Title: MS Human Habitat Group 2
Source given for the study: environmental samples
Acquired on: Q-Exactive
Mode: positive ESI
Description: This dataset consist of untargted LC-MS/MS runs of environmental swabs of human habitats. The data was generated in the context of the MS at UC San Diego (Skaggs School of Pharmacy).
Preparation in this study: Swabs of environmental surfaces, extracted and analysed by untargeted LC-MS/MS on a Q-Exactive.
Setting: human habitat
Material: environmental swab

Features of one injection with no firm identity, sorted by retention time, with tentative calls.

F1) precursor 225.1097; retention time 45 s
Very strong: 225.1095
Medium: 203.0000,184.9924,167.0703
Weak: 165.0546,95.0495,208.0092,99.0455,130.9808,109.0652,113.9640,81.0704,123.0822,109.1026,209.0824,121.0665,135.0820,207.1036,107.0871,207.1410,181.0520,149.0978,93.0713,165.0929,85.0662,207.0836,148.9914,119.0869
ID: Tentative composition C10H18NaO4+. A better scan would help confirm this.

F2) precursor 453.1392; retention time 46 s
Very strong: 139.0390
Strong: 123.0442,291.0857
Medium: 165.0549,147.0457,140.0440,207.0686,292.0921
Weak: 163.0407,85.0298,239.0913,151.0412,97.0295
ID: Tentatively Catechin 7-O-glucopyranoside, OCC1OC(Oc2cc(O)c3c(c2)OC(c2ccc(O)c(O)c2)C(O)C3)C(O)C(O)C1O or a related isomer (C21H24O11, [M+H]+). Class: Flavonoids. (p = 0.50).
Peaks: 123.0442: C7H7O2+ | 139.0390: C7H7O3+ | 165.0549: C9H9O3+ | 291.0857: C15H15O6+
Ranked candidates for C21H24O11 [M+H]+: Catechin 7-O-glucopyranoside, OCC1OC(Oc2cc(O)c3c(c2)OC(c2ccc(O)c(O)c2)C(O)C3)C(O)C(O)C1O (50%) | Catechin-5-O-glucoside, OCC1OC(Oc2cc(O)cc3c2CC(O)C(c2ccc(O)c(O)c2)O3)C(O)C(O)C1O (17%) | Catechin 4'-O-glucopyranoside, OCC1OC(Oc2ccc(C3Oc4cc(O)cc(O)c4CC3O)cc2O)C(O)C(O)C1O (7%) | Catechin 3'-glucoside, OCC1OC(Oc2cc(C3Oc4cc(O)cc(O)c4CC3O)ccc2O)C(O)C(O)C1O (5%) | other (21%)

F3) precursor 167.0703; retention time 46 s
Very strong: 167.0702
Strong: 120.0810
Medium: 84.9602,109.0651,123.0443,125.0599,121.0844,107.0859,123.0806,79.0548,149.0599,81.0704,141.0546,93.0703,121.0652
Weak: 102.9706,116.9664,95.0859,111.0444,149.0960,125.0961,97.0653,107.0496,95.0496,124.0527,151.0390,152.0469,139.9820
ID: Neutral losses: H2O to 149.0599, C2H2O to 125.0599, C2H2O3 to 93.0703, C3H2O3 to 81.0704. By mass alone: 141.0546 C7H9O3+, 125.0599 C7H9O2+, 123.0443 C7H7O2+, 121.0652 C8H9O+, 111.0444 C6H7O2+, 109.0651 C7H9O+, 107.0859 C8H11+, 107.0496 C7H7O+, 97.0653 C6H9O+, 95.0859 C7H11+, 95.0496 C6H7O+, 93.0703 C7H9+, 81.0704 C6H9+, 79.0548 C6H7+.

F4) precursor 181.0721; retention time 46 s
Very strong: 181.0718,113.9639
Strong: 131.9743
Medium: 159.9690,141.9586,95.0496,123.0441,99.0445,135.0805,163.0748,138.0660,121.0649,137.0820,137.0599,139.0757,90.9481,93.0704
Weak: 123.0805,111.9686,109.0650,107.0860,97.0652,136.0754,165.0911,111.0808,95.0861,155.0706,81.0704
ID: Tentative composition C7H9N4O2+. Some main peaks are unassigned, so the spectrum may be mixed.

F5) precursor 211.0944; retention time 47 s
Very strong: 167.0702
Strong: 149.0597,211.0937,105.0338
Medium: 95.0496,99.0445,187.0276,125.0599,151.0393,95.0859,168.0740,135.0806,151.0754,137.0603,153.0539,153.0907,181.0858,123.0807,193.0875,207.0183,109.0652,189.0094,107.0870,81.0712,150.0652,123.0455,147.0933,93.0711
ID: Tentative composition C9H16NaO4+. Another ion of the same compound would help confirm this.

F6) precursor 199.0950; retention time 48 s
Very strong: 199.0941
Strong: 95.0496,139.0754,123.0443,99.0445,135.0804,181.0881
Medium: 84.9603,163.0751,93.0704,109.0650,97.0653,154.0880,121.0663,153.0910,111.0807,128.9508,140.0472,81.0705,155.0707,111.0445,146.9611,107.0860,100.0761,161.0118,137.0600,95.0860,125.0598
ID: Neutral losses: 2 H2O to 163.0751, CH2O2 to 153.0910, C2H4O2 to 139.0754, CH2O2 + H2O to 135.0804. By mass alone: 155.0707 C8H11O3+, 125.0598 C7H9O2+, 123.0443 C7H7O2+, 111.0807 C7H11O+, 111.0445 C6H7O2+, 109.0650 C7H9O+, 107.0860 C8H11+, 99.0445 C5H7O2+, 97.0653 C6H9O+, 95.0860 C7H11+, 95.0496 C6H7O+.

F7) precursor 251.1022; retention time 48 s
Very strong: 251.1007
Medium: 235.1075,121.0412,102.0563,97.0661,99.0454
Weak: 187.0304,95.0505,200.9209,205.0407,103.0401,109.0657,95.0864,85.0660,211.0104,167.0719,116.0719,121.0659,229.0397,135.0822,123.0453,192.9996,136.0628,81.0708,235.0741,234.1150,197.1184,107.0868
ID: By mass alone: 109.0657 C7H9O+.

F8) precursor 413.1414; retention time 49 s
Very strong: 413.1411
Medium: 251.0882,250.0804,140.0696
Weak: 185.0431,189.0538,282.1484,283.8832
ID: Ion C17H26NaO10+, likely [M+Na]+ of C17H26O10; structure open.

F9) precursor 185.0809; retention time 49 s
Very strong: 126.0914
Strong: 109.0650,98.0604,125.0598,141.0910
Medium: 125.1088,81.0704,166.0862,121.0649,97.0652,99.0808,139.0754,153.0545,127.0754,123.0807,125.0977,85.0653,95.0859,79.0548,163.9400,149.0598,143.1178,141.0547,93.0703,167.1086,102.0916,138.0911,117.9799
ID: Ion formula C9H13O4+; adduct and structure open. (p = 0.95).
Peaks: 79.0548: C6H7+ | 81.0704: C6H9+ | 85.0653: C5H9O+ | 93.0703: C7H9+ loss of C2H4O4 | 95.0859: C7H11+ loss of C2H2O4 | 97.0652: C6H9O+ loss of C3H4O3 | 99.0808: C6H11O+ loss of C3H2O3 | 109.0650: C7H9O+ loss of C2H4O3 | 121.0649: C8H9O+ loss of CH2O2 + H2O | 125.0598: C7H9O2+ loss of C2H4O2 | 127.0754: C7H11O2+ loss of C2H2O2 | 139.0754: C8H11O2+ loss of CH2O2 | 141.0547: C7H9O3+ loss of C2H4O | 141.0910: C8H13O2+ loss of CO2 | 149.0598: C9H9O2+ loss of 2 H2O | 153.0545: C8H9O3+ loss of CH4O

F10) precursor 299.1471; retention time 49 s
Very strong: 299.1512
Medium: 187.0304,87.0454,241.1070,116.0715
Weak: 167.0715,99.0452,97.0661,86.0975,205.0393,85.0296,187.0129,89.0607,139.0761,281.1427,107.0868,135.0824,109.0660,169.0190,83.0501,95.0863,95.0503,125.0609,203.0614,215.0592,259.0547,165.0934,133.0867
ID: By mass alone: 133.0867 C6H13O3+, 116.0715 C5H10NO2+, 95.0863 C7H11+.

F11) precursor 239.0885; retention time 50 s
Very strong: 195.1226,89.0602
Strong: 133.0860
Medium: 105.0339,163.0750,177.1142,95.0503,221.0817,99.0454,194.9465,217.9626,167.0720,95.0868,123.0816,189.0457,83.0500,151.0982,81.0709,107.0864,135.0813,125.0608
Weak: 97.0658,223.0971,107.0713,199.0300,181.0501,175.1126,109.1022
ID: By mass alone: 133.0860 C6H13O3+, 107.0864 C8H11+, 89.0602 C4H9O2+, 83.0500 C5H7O+.

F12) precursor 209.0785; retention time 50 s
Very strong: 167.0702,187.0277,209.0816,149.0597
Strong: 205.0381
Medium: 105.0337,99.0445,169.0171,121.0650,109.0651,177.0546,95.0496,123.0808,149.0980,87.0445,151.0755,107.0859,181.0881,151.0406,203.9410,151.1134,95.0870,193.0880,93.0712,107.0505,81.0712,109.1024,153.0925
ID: By mass alone: 109.0651 C7H9O+, 107.0859 C8H11+, 99.0445 C5H7O2+, 95.0496 C6H7O+, 87.0445 C4H7O2+.

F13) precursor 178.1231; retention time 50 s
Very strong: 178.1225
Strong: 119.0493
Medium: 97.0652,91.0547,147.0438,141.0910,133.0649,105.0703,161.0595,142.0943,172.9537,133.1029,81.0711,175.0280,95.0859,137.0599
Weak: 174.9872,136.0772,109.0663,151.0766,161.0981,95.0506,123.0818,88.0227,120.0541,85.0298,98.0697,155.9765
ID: Tentative composition C11H16NO+. (p = 0.81).
Peaks: 91.0547: C7H7+ loss of C4H9NO | 95.0859: C7H11+ loss of C4H5NO | 97.0652: C6H9O+ loss of C5H7N | 105.0703: C8H9+ loss of C3H7NO | 119.0493: C8H7O+ loss of C3H9N | 133.0649: C9H9O+ loss of C2H7N | 178.1225: precursor

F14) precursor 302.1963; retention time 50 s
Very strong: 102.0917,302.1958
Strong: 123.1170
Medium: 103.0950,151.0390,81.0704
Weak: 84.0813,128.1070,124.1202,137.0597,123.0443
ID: Likely CC1(C)CC(OC(=O)CCC(=O)O)CC(C)(C)N1CCO (C15H27NO5, [M+H]+). (p = 0.71).
Peaks: 81.0704: C6H9+ | 84.0813: C5H10N+ tetrahydropyridinium (piperidine type) | 102.0917: C5H12NO+ | 123.1170: C9H15+ | 151.0390: C8H7O3+ | 302.1958: precursor
Ranked candidates for C15H27NO5 [M+H]+: CC1(C)CC(OC(=O)CCC(=O)O)CC(C)(C)N1CCO (71%) | other (29%)

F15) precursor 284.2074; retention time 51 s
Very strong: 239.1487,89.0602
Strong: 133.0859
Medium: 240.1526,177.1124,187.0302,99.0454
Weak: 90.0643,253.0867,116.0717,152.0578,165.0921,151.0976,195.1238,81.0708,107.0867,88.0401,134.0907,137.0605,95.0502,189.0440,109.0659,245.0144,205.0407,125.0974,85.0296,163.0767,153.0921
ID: [M+NH4]+ of C12H26O6; best candidate, uncertain: 3,6,9,12,15-Pentaoxaheptadecan-1-ol, CCOCCOCCOCCOCCOCCO. Class: Organooxygen compounds. (p = 0.52).
Peaks: 89.0602: C4H9O2+ | 133.0859: C6H13O3+ | 239.1487: C10H23O6+ loss of C2H7N
Ranked candidates for C12H26O6 [M+NH4]+: 3,6,9,12,15-Pentaoxaheptadecan-1-ol, CCOCCOCCOCCOCCOCCO (52%) | other (48%)

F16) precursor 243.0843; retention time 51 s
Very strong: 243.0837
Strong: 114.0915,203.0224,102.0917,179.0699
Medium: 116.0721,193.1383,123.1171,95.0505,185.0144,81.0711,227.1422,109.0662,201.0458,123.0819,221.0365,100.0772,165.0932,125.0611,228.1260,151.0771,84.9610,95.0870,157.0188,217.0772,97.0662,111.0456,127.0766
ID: Unassigned.

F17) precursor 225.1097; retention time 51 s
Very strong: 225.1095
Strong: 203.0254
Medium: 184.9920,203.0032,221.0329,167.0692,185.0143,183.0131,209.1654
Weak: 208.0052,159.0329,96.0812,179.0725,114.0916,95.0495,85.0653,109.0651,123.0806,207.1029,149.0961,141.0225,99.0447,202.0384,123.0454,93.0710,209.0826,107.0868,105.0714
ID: Tentative composition C10H18NaO4+.

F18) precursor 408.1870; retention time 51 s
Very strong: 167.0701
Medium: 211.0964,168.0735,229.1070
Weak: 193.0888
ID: Tentatively COc1cc(CC(O)CO)cc(OC)c1OC1OC(CO)C(O)C(O)C1O or a related isomer (C17H26O10, [M+NH4]+). (p = 0.53).
Peaks: 167.0701: C9H11O3+ | 211.0964: C11H15O4+ | 229.1070: C11H17O5+
Ranked candidates for C17H26O10 [M+NH4]+: COc1cc(CC(O)CO)cc(OC)c1OC1OC(CO)C(O)C(O)C1O (53%) | Todatriol glucoside, COc1cc(CC(O)COC2OC(CO)C(O)C(O)C2O)cc(O)c1OC (10%) | COc1cc(CC(O)COC2OC(CO)C(O)C(O)C2O)cc(OC)c1O (6%) | other (31%)

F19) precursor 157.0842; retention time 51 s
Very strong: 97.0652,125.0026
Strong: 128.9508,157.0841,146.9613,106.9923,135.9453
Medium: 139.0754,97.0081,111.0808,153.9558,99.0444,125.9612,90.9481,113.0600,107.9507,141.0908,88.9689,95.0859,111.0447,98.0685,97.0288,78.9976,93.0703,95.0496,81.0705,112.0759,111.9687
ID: Tentative composition C6H14NaO3+. The call may need more than this one scan. Some main peaks are unassigned, so the spectrum may be mixed.
